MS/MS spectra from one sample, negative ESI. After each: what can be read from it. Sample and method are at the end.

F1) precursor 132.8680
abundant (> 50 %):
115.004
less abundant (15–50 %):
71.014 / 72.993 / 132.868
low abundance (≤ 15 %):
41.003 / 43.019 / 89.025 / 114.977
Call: No annotation. The spectrum may be mixed. Retention 1032 s. CE 77.

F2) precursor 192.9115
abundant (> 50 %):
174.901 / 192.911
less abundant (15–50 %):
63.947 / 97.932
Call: Reads as inorganic or metal-containing ion. This scan alone may not settle the call. (p = 0.78). Retention 1033 s. CE 77.

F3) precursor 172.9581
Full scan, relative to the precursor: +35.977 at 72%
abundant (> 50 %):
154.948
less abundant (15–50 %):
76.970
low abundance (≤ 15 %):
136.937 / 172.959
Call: Ranked ion formulas (unconfirmed): C5H2ClN2OS-, score 0.54. Top candidate: [M-H]- of C5H3ClN2OS. Losses from the precursor: H2O to 154.948. Retention 1034 s. CE 77.

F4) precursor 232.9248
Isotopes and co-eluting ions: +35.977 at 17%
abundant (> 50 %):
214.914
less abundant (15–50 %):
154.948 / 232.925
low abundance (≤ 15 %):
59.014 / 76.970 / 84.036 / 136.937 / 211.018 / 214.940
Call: Reads as inorganic or metal-containing ion. (p = 0.80). Retention 1034 s. CE 77.

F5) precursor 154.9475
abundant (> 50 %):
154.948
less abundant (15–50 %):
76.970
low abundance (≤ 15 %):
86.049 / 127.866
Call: Composition C2H3O4S2-; not identified further. This scan alone may not settle the call. (p = 0.93) The spectrum may be mixed. Retention 1034 s. CE 77.
Fragment ions: m/z 76.970 CHO2S- loss of CH2O2S | m/z 154.948 C2H3O4S2- precursor

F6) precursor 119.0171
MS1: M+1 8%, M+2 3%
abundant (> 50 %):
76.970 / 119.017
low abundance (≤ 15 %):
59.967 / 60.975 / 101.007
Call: Tentative composition C4H7O2S-. (p = 0.51). Retention 1035 s. CE 77.
Fragment ions: m/z 60.975 CHOS- loss of C3H6O | m/z 76.970 CHO2S- loss of C3H6 | m/z 101.007 C4H5OS- loss of H2O | m/z 119.017 C4H7O2S- precursor

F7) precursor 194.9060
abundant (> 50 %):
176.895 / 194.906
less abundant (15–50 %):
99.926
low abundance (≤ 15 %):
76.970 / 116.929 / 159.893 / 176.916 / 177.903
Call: Reads as inorganic or metal-containing ion. (p = 0.80). Retention 1035 s. CE 77.

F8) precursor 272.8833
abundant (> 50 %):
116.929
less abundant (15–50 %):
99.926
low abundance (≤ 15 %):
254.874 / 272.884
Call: Reads as inorganic or metal-containing ion. This scan alone may not settle the call. (p = 0.78). Retention 1036 s. CE 77.

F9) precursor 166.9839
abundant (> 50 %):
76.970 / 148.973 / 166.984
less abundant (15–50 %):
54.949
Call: Tentative composition C4H7O3S2-. This scan alone may not settle the call. (p = 0.84). Retention 1036 s. CE 77.
Fragment ions: m/z 76.970 CHO2S- loss of C3H6OS | m/z 148.973 C4H5O2S2- loss of H2O | m/z 166.984 C4H7O3S2- precursor

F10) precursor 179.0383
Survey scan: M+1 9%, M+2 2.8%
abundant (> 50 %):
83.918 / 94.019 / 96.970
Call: Tentative composition C6H11O4S-. This scan alone may not settle the call. Some main peaks are unassigned, so the spectrum may be mixed. Retention 1036 s. CE 77.

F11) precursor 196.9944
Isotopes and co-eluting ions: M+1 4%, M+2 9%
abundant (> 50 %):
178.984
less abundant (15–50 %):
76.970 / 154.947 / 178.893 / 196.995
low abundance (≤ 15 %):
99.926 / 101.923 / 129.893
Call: Reads as inorganic or metal-containing ion. (p = 0.80). Retention 1036 s. CE 77.

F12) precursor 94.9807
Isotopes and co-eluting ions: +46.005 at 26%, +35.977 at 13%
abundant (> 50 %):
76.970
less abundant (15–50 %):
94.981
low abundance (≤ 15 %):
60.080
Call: Ion CH3O3S-, likely [M-H]- of CH4O3S; structure open. This scan alone may not settle the call. (p = 0.72). Retention 1036 s. CE 77.
Fragment ions: m/z 76.970 CHO2S- loss of H2O | m/z 94.981 CH3O3S- precursor
Possible structures for CH4O3S [M-H]- (probability): 0.29 Methanesulfonic acid, CS(=O)(=O)O | 0.05 C=S(=O)(O)O | 0.03 hydroxymethanesulfinic acid, O=S(O)CO | 0.63 not listed

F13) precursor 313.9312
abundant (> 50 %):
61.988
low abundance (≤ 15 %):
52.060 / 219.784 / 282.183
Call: Reads as inorganic or metal-containing ion. This scan alone may not settle the call. (p = 0.78). Retention 1037 s. CE 77.

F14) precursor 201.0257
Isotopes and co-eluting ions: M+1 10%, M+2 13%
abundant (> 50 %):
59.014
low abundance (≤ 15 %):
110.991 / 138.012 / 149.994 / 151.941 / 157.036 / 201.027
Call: Ranked ion formulas (unconfirmed): C5H13O4S2-, score 0.26. Retention 1037 s. CE 77.

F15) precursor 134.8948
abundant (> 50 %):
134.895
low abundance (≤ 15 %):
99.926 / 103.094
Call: Reads as inorganic or metal-containing ion. This scan alone may not settle the call. (p = 0.78). Retention 1038 s. CE 77.

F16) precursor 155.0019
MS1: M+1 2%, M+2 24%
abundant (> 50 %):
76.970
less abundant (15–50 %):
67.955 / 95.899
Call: Tentative composition C3H7O5S-. (p = 0.71). Retention 1038 s. CE 77.
Fragment ions: m/z 76.970 CHO2S- loss of C2H6O3
Possible structures for C3H8O5S [M-H]- (probability): 0.11 methyl 2,2-dihydroxyethanesulfonate, COS(=O)(=O)CC(O)O | 0.89 not listed

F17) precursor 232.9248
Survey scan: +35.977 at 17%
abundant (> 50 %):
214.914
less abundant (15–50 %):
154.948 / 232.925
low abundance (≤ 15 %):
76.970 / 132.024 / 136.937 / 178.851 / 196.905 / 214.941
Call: Reads as inorganic or metal-containing ion. (p = 0.80). Retention 1038 s. CE 77.

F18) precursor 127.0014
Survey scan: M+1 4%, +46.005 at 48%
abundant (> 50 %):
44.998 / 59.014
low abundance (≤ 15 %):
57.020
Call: Likely salt cluster ion: C3H4O4Na-. This scan alone may not settle the call. (p = 0.95). Retention 1038 s. CE 77.

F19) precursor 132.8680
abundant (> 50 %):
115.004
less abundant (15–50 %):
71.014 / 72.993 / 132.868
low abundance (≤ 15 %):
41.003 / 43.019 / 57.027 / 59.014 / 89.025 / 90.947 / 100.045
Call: No annotation. The spectrum may be mixed. Retention 1038 s. CE 77.

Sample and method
Source: Escherichia coli
Mass spectrometer: Thermo Orbitrap Exploris 240
Strain: clinical isolate
Material: bacterial cell pellet
Time: 0 h
Dose: 4x MIC
Data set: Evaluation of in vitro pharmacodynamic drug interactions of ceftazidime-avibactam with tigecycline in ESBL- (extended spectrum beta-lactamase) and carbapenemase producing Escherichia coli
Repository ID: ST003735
